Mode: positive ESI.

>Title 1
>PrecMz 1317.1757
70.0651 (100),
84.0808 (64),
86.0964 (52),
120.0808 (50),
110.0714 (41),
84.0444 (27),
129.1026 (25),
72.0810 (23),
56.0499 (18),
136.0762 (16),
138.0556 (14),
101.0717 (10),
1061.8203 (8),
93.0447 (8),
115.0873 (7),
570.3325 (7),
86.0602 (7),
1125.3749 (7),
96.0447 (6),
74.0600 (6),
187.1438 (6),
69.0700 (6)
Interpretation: Low-mass fragments fit 136.0762 C8H10NO+, 129.1026 C6H13N2O+, 120.0808 C8H10N+, 110.0714 C5H8N3+, 96.0447 C5H6NO+, 93.0447 C5H5N2+, 86.0964 C5H12N+, 86.0602 C4H8NO+, 84.0808 C5H10N+, 84.0444 C4H6NO+, 74.0600 C3H8NO+, 72.0810 C4H10N+, 70.0651 C4H8N+, 69.0700 C5H9+, 56.0499 C3H6N+. Often a marker: 136.0762 (tyrosine immonium), 120.0808 (phenylalanine immonium), 110.0714 (histidine immonium); isomers are possible. tR 5.3 min.

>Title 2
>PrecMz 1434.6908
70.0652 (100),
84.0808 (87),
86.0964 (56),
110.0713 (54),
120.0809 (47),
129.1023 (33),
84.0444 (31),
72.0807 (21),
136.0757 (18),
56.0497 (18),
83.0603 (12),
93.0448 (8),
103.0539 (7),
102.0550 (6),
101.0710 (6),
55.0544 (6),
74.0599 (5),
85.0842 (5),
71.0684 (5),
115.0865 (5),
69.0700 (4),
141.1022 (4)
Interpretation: Low-mass fragments fit 136.0757 C8H10NO+, 129.1023 C6H13N2O+, 120.0809 C8H10N+, 110.0713 C5H8N3+, 103.0539 C8H7+, 102.0550 C4H8NO2+, 101.0710 C4H9N2O+, 93.0448 C5H5N2+, 86.0964 C5H12N+, 84.0808 C5H10N+, 84.0444 C4H6NO+, 83.0603 C4H7N2+, 72.0807 C4H10N+, 70.0652 C4H8N+, 56.0497 C3H6N+, 55.0544 C4H7+. Often a marker: 136.0757 (tyrosine immonium), 120.0809 (phenylalanine immonium), 110.0713 (histidine immonium); isomers are possible. tR 5.3 min.

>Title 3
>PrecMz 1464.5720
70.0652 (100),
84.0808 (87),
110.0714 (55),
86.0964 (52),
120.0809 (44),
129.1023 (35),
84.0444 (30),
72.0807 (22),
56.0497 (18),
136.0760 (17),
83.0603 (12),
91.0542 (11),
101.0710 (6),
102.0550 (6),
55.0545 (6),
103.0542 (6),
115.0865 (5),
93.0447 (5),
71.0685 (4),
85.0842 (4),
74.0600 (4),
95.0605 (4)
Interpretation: Low-mass fragments fit 136.0760 C8H10NO+, 129.1023 C6H13N2O+, 120.0809 C8H10N+, 115.0865 C5H11N2O+, 110.0714 C5H8N3+, 103.0542 C8H7+, 102.0550 C4H8NO2+, 101.0710 C4H9N2O+, 91.0542 C7H7+, 86.0964 C5H12N+, 84.0808 C5H10N+, 84.0444 C4H6NO+, 83.0603 C4H7N2+, 72.0807 C4H10N+, 70.0652 C4H8N+, 56.0497 C3H6N+, 55.0545 C4H7+. Often a marker: 136.0760 (tyrosine immonium), 120.0809 (phenylalanine immonium), 110.0714 (histidine immonium); isomers are possible. tR 5.3 min.

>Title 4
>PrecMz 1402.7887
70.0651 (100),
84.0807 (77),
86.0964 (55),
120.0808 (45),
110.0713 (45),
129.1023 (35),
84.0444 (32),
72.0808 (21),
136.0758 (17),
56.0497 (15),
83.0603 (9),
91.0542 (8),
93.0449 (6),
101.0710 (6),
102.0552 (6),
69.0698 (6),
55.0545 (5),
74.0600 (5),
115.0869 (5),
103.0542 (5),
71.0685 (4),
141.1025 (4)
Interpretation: Low-mass fragments fit 136.0758 C8H10NO+, 129.1023 C6H13N2O+, 120.0808 C8H10N+, 115.0869 C5H11N2O+, 110.0713 C5H8N3+, 103.0542 C8H7+, 102.0552 C4H8NO2+, 101.0710 C4H9N2O+, 93.0449 C5H5N2+, 91.0542 C7H7+, 86.0964 C5H12N+, 84.0807 C5H10N+, 84.0444 C4H6NO+, 83.0603 C4H7N2+, 74.0600 C3H8NO+, 72.0808 C4H10N+, 70.0651 C4H8N+, 69.0698 C5H9+, 56.0497 C3H6N+, 55.0545 C4H7+. Often a marker: 136.0758 (tyrosine immonium), 120.0808 (phenylalanine immonium), 110.0713 (histidine immonium); isomers are possible. tR 5.4 min.

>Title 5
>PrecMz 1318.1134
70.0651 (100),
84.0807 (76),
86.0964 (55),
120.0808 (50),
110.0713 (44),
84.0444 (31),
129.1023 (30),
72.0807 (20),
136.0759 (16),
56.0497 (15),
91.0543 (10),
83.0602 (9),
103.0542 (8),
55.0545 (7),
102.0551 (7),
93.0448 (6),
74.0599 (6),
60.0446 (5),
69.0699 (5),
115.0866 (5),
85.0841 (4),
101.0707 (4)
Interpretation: Low-mass fragments fit 136.0759 C8H10NO+, 129.1023 C6H13N2O+, 120.0808 C8H10N+, 110.0713 C5H8N3+, 103.0542 C8H7+, 102.0551 C4H8NO2+, 93.0448 C5H5N2+, 91.0543 C7H7+, 86.0964 C5H12N+, 84.0807 C5H10N+, 84.0444 C4H6NO+, 83.0602 C4H7N2+, 74.0599 C3H8NO+, 72.0807 C4H10N+, 70.0651 C4H8N+, 56.0497 C3H6N+, 55.0545 C4H7+. Often a marker: 136.0759 (tyrosine immonium), 120.0808 (phenylalanine immonium), 110.0713 (histidine immonium); isomers are possible. tR 5.4 min.

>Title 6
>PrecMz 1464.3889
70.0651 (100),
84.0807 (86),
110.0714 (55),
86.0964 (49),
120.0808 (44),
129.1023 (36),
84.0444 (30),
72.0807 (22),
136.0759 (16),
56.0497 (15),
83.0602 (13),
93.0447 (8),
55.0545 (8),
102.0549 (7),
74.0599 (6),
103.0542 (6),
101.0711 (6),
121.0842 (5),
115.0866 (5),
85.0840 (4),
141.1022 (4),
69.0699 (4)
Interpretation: Low-mass fragments fit 136.0759 C8H10NO+, 129.1023 C6H13N2O+, 120.0808 C8H10N+, 110.0714 C5H8N3+, 103.0542 C8H7+, 102.0549 C4H8NO2+, 101.0711 C4H9N2O+, 93.0447 C5H5N2+, 86.0964 C5H12N+, 84.0807 C5H10N+, 84.0444 C4H6NO+, 83.0602 C4H7N2+, 74.0599 C3H8NO+, 72.0807 C4H10N+, 70.0651 C4H8N+, 56.0497 C3H6N+, 55.0545 C4H7+. Often a marker: 136.0759 (tyrosine immonium), 120.0808 (phenylalanine immonium), 110.0714 (histidine immonium); isomers are possible. tR 5.4 min.

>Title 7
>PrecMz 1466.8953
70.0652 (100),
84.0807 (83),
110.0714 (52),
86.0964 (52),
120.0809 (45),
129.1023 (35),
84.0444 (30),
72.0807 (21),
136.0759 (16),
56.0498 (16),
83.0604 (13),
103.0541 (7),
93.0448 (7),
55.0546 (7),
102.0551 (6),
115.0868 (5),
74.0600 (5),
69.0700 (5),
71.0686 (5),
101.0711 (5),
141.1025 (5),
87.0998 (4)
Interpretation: Low-mass fragments fit 136.0759 C8H10NO+, 129.1023 C6H13N2O+, 120.0809 C8H10N+, 115.0868 C5H11N2O+, 110.0714 C5H8N3+, 103.0541 C8H7+, 102.0551 C4H8NO2+, 93.0448 C5H5N2+, 86.0964 C5H12N+, 84.0807 C5H10N+, 84.0444 C4H6NO+, 83.0604 C4H7N2+, 74.0600 C3H8NO+, 72.0807 C4H10N+, 70.0652 C4H8N+, 69.0700 C5H9+, 56.0498 C3H6N+, 55.0546 C4H7+. Often a marker: 136.0759 (tyrosine immonium), 120.0809 (phenylalanine immonium), 110.0714 (histidine immonium); isomers are possible. tR 5.4 min.

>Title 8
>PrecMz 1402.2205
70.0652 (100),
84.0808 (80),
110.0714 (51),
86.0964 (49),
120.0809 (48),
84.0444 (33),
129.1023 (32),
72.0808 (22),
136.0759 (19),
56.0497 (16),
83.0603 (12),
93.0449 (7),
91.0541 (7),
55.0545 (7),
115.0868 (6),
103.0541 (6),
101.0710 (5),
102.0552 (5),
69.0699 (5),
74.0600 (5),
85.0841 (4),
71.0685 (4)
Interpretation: Low-mass fragments fit 136.0759 C8H10NO+, 129.1023 C6H13N2O+, 120.0809 C8H10N+, 115.0868 C5H11N2O+, 110.0714 C5H8N3+, 103.0541 C8H7+, 102.0552 C4H8NO2+, 101.0710 C4H9N2O+, 93.0449 C5H5N2+, 91.0541 C7H7+, 86.0964 C5H12N+, 84.0808 C5H10N+, 84.0444 C4H6NO+, 83.0603 C4H7N2+, 72.0808 C4H10N+, 70.0652 C4H8N+, 56.0497 C3H6N+, 55.0545 C4H7+. Often a marker: 136.0759 (tyrosine immonium), 120.0809 (phenylalanine immonium), 110.0714 (histidine immonium); isomers are possible. tR 5.4 min.

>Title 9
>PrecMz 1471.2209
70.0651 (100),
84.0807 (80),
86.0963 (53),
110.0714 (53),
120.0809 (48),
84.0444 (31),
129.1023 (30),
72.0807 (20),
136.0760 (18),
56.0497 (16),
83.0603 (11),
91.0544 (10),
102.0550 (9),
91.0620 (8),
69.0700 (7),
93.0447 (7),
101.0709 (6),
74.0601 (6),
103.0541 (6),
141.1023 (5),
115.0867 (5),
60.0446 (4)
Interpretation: Low-mass fragments fit 141.1023 C7H13N2O+, 136.0760 C8H10NO+, 129.1023 C6H13N2O+, 120.0809 C8H10N+, 110.0714 C5H8N3+, 103.0541 C8H7+, 102.0550 C4H8NO2+, 101.0709 C4H9N2O+, 93.0447 C5H5N2+, 91.0544 C7H7+, 86.0963 C5H12N+, 84.0807 C5H10N+, 84.0444 C4H6NO+, 83.0603 C4H7N2+, 74.0601 C3H8NO+, 72.0807 C4H10N+, 70.0651 C4H8N+, 69.0700 C5H9+, 56.0497 C3H6N+. Often a marker: 136.0760 (tyrosine immonium), 120.0809 (phenylalanine immonium), 110.0714 (histidine immonium); isomers are possible. tR 5.4 min.

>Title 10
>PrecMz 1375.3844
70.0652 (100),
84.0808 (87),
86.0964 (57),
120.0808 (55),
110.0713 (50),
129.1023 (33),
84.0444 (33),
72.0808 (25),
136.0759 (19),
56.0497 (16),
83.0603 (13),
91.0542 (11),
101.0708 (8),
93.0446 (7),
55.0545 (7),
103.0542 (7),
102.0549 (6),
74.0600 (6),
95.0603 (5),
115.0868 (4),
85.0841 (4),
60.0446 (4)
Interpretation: Low-mass fragments fit 136.0759 C8H10NO+, 129.1023 C6H13N2O+, 120.0808 C8H10N+, 110.0713 C5H8N3+, 103.0542 C8H7+, 102.0549 C4H8NO2+, 101.0708 C4H9N2O+, 93.0446 C5H5N2+, 91.0542 C7H7+, 86.0964 C5H12N+, 84.0808 C5H10N+, 84.0444 C4H6NO+, 83.0603 C4H7N2+, 74.0600 C3H8NO+, 72.0808 C4H10N+, 70.0652 C4H8N+, 56.0497 C3H6N+, 55.0545 C4H7+. Often a marker: 136.0759 (tyrosine immonium), 120.0808 (phenylalanine immonium), 110.0713 (histidine immonium); isomers are possible. tR 5.4 min.

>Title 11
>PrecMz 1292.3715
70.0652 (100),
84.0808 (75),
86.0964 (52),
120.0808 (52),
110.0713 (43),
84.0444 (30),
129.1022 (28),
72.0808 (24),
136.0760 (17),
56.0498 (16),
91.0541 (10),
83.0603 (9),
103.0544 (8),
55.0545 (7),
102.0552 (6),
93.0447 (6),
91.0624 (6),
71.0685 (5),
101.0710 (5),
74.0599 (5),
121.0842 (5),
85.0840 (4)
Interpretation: Low-mass fragments fit 136.0760 C8H10NO+, 129.1022 C6H13N2O+, 120.0808 C8H10N+, 110.0713 C5H8N3+, 103.0544 C8H7+, 102.0552 C4H8NO2+, 93.0447 C5H5N2+, 91.0541 C7H7+, 86.0964 C5H12N+, 84.0808 C5H10N+, 84.0444 C4H6NO+, 83.0603 C4H7N2+, 72.0808 C4H10N+, 70.0652 C4H8N+, 56.0498 C3H6N+, 55.0545 C4H7+. Often a marker: 136.0760 (tyrosine immonium), 120.0808 (phenylalanine immonium), 110.0713 (histidine immonium); isomers are possible. tR 5.4 min.

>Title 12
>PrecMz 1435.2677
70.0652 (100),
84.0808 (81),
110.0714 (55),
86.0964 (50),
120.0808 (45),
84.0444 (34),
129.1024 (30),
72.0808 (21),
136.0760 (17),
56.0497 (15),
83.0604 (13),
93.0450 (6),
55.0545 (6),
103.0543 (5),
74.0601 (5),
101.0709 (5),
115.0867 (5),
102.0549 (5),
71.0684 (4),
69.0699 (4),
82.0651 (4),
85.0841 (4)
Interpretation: Low-mass fragments fit 136.0760 C8H10NO+, 129.1024 C6H13N2O+, 120.0808 C8H10N+, 110.0714 C5H8N3+, 103.0543 C8H7+, 93.0450 C5H5N2+, 86.0964 C5H12N+, 84.0808 C5H10N+, 84.0444 C4H6NO+, 83.0604 C4H7N2+, 72.0808 C4H10N+, 70.0652 C4H8N+, 56.0497 C3H6N+, 55.0545 C4H7+. Often a marker: 136.0760 (tyrosine immonium), 120.0808 (phenylalanine immonium), 110.0714 (histidine immonium); isomers are possible. tR 5.4 min.

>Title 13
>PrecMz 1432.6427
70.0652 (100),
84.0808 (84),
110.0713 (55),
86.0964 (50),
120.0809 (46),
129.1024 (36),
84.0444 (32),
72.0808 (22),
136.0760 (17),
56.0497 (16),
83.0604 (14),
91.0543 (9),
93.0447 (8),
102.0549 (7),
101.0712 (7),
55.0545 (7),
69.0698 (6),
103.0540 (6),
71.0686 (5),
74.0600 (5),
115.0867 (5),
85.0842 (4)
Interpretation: Low-mass fragments fit 136.0760 C8H10NO+, 129.1024 C6H13N2O+, 120.0809 C8H10N+, 110.0713 C5H8N3+, 103.0540 C8H7+, 102.0549 C4H8NO2+, 101.0712 C4H9N2O+, 93.0447 C5H5N2+, 91.0543 C7H7+, 86.0964 C5H12N+, 84.0808 C5H10N+, 84.0444 C4H6NO+, 83.0604 C4H7N2+, 72.0808 C4H10N+, 70.0652 C4H8N+, 69.0698 C5H9+, 56.0497 C3H6N+, 55.0545 C4H7+. Often a marker: 136.0760 (tyrosine immonium), 120.0809 (phenylalanine immonium), 110.0713 (histidine immonium); isomers are possible. tR 5.4 min.

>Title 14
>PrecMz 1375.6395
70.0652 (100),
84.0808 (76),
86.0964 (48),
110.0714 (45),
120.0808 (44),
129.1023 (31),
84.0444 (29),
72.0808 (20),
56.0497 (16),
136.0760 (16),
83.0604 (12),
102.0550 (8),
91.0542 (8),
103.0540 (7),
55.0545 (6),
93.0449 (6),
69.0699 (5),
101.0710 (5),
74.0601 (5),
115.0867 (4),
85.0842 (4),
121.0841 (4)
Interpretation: Low-mass fragments fit 136.0760 C8H10NO+, 129.1023 C6H13N2O+, 120.0808 C8H10N+, 110.0714 C5H8N3+, 103.0540 C8H7+, 102.0550 C4H8NO2+, 101.0710 C4H9N2O+, 93.0449 C5H5N2+, 91.0542 C7H7+, 86.0964 C5H12N+, 84.0808 C5H10N+, 84.0444 C4H6NO+, 83.0604 C4H7N2+, 72.0808 C4H10N+, 70.0652 C4H8N+, 69.0699 C5H9+, 56.0497 C3H6N+, 55.0545 C4H7+. Often a marker: 136.0760 (tyrosine immonium), 120.0808 (phenylalanine immonium), 110.0714 (histidine immonium); isomers are possible. tR 5.4 min.

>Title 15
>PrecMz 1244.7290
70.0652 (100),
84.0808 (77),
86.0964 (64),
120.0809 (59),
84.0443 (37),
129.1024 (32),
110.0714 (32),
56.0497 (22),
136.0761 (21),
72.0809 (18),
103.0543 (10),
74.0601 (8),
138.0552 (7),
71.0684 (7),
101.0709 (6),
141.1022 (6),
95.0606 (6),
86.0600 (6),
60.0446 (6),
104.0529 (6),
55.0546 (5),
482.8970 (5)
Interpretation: Low-mass fragments fit 141.1022 C7H13N2O+, 138.0552 C7H8NO2+, 136.0761 C8H10NO+, 129.1024 C6H13N2O+, 120.0809 C8H10N+, 110.0714 C5H8N3+, 103.0543 C8H7+, 101.0709 C4H9N2O+, 95.0606 C5H7N2+, 86.0964 C5H12N+, 86.0600 C4H8NO+, 84.0808 C5H10N+, 84.0443 C4H6NO+, 74.0601 C3H8NO+, 72.0809 C4H10N+, 70.0652 C4H8N+, 60.0446 C2H6NO+, 56.0497 C3H6N+, 55.0546 C4H7+. Often a marker: 136.0761 (tyrosine immonium), 120.0809 (phenylalanine immonium), 110.0714 (histidine immonium); isomers are possible. tR 5.4 min.

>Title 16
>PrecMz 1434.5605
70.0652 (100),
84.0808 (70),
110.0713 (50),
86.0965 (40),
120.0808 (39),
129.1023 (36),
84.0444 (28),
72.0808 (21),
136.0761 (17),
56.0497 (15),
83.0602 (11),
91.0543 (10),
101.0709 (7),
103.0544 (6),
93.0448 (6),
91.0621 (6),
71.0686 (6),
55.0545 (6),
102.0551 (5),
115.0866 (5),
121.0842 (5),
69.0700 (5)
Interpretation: Low-mass fragments fit 136.0761 C8H10NO+, 129.1023 C6H13N2O+, 120.0808 C8H10N+, 110.0713 C5H8N3+, 103.0544 C8H7+, 101.0709 C4H9N2O+, 93.0448 C5H5N2+, 91.0543 C7H7+, 86.0965 C5H12N+, 84.0808 C5H10N+, 84.0444 C4H6NO+, 83.0602 C4H7N2+, 72.0808 C4H10N+, 70.0652 C4H8N+, 56.0497 C3H6N+, 55.0545 C4H7+. Often a marker: 136.0761 (tyrosine immonium), 120.0808 (phenylalanine immonium), 110.0713 (histidine immonium); isomers are possible. tR 5.4 min.

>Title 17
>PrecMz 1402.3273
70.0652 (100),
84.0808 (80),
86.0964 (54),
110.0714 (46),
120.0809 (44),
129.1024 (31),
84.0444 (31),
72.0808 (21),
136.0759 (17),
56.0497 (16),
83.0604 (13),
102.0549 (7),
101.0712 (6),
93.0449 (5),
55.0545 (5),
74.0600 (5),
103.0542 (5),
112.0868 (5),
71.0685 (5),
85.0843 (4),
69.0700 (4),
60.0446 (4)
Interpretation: Low-mass fragments fit 136.0759 C8H10NO+, 129.1024 C6H13N2O+, 120.0809 C8H10N+, 112.0868 C5H10N3+, 110.0714 C5H8N3+, 103.0542 C8H7+, 102.0549 C4H8NO2+, 101.0712 C4H9N2O+, 93.0449 C5H5N2+, 86.0964 C5H12N+, 84.0808 C5H10N+, 84.0444 C4H6NO+, 83.0604 C4H7N2+, 74.0600 C3H8NO+, 72.0808 C4H10N+, 70.0652 C4H8N+, 56.0497 C3H6N+, 55.0545 C4H7+. Often a marker: 136.0759 (tyrosine immonium), 120.0809 (phenylalanine immonium), 110.0714 (histidine immonium); isomers are possible. tR 5.4 min.

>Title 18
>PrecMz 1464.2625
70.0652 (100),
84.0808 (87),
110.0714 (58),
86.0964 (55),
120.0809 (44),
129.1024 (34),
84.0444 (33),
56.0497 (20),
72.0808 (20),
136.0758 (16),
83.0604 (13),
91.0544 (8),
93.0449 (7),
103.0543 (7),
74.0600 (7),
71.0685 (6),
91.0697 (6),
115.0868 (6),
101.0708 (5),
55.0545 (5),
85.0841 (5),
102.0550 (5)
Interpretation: Low-mass fragments fit 136.0758 C8H10NO+, 129.1024 C6H13N2O+, 120.0809 C8H10N+, 115.0868 C5H11N2O+, 110.0714 C5H8N3+, 103.0543 C8H7+, 102.0550 C4H8NO2+, 101.0708 C4H9N2O+, 93.0449 C5H5N2+, 91.0544 C7H7+, 86.0964 C5H12N+, 84.0808 C5H10N+, 84.0444 C4H6NO+, 83.0604 C4H7N2+, 74.0600 C3H8NO+, 72.0808 C4H10N+, 70.0652 C4H8N+, 56.0497 C3H6N+, 55.0545 C4H7+. Often a marker: 136.0758 (tyrosine immonium), 120.0809 (phenylalanine immonium), 110.0714 (histidine immonium); isomers are possible. tR 5.4 min.

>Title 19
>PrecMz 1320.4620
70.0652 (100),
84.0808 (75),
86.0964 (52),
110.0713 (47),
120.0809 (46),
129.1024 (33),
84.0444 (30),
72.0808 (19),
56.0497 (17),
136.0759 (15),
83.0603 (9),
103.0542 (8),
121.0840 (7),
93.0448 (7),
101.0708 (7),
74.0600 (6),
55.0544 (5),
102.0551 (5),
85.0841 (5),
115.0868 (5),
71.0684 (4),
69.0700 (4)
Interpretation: Low-mass fragments fit 136.0759 C8H10NO+, 129.1024 C6H13N2O+, 120.0809 C8H10N+, 110.0713 C5H8N3+, 103.0542 C8H7+, 101.0708 C4H9N2O+, 93.0448 C5H5N2+, 86.0964 C5H12N+, 84.0808 C5H10N+, 84.0444 C4H6NO+, 83.0603 C4H7N2+, 74.0600 C3H8NO+, 72.0808 C4H10N+, 70.0652 C4H8N+, 56.0497 C3H6N+, 55.0544 C4H7+. Often a marker: 136.0759 (tyrosine immonium), 120.0809 (phenylalanine immonium), 110.0713 (histidine immonium); isomers are possible. tR 5.4 min.

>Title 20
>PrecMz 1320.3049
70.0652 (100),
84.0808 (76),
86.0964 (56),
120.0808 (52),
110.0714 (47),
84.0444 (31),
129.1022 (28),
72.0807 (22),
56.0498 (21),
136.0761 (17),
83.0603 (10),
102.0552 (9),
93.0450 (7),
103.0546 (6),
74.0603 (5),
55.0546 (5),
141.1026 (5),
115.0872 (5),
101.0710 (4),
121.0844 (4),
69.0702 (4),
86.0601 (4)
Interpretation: Low-mass fragments fit 136.0761 C8H10NO+, 129.1022 C6H13N2O+, 120.0808 C8H10N+, 110.0714 C5H8N3+, 103.0546 C8H7+, 102.0552 C4H8NO2+, 93.0450 C5H5N2+, 86.0964 C5H12N+, 84.0808 C5H10N+, 84.0444 C4H6NO+, 83.0603 C4H7N2+, 74.0603 C3H8NO+, 72.0807 C4H10N+, 70.0652 C4H8N+, 56.0498 C3H6N+. Often a marker: 136.0761 (tyrosine immonium), 120.0808 (phenylalanine immonium), 110.0714 (histidine immonium); isomers are possible. tR 5.5 min.

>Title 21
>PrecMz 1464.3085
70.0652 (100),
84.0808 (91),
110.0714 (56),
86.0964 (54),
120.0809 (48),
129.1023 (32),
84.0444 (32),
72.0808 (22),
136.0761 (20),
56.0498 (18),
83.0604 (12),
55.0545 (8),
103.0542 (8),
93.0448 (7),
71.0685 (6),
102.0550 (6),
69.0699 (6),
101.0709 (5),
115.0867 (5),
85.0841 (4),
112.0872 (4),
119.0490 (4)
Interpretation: Low-mass fragments fit 136.0761 C8H10NO+, 129.1023 C6H13N2O+, 120.0809 C8H10N+, 115.0867 C5H11N2O+, 110.0714 C5H8N3+, 103.0542 C8H7+, 102.0550 C4H8NO2+, 101.0709 C4H9N2O+, 93.0448 C5H5N2+, 86.0964 C5H12N+, 84.0808 C5H10N+, 84.0444 C4H6NO+, 83.0604 C4H7N2+, 72.0808 C4H10N+, 70.0652 C4H8N+, 69.0699 C5H9+, 56.0498 C3H6N+, 55.0545 C4H7+. Often a marker: 136.0761 (tyrosine immonium), 120.0809 (phenylalanine immonium), 110.0714 (histidine immonium); isomers are possible. tR 5.5 min.

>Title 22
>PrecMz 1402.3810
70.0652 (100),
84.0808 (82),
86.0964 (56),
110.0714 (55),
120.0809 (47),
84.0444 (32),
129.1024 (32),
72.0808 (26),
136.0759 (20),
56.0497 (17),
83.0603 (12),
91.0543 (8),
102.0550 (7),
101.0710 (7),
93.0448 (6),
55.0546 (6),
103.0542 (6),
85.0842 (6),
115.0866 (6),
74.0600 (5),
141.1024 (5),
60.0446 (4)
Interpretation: Low-mass fragments fit 136.0759 C8H10NO+, 129.1024 C6H13N2O+, 120.0809 C8H10N+, 115.0866 C5H11N2O+, 110.0714 C5H8N3+, 103.0542 C8H7+, 102.0550 C4H8NO2+, 101.0710 C4H9N2O+, 93.0448 C5H5N2+, 91.0543 C7H7+, 86.0964 C5H12N+, 84.0808 C5H10N+, 84.0444 C4H6NO+, 83.0603 C4H7N2+, 74.0600 C3H8NO+, 72.0808 C4H10N+, 70.0652 C4H8N+, 56.0497 C3H6N+, 55.0546 C4H7+. Often a marker: 136.0759 (tyrosine immonium), 120.0809 (phenylalanine immonium), 110.0714 (histidine immonium); isomers are possible. tR 5.5 min.

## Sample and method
Sample origin: Mus musculus
Instrument: Q Exactive
Preparation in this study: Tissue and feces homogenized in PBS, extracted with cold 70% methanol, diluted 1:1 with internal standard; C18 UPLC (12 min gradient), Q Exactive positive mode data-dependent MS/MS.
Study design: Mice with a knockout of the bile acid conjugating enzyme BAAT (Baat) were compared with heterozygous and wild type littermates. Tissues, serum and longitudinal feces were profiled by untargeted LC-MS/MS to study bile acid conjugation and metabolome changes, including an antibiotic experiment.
Extract: 70% methanol
Material: blood serum
Project: BAAT knockout mouse metabolome
MassIVE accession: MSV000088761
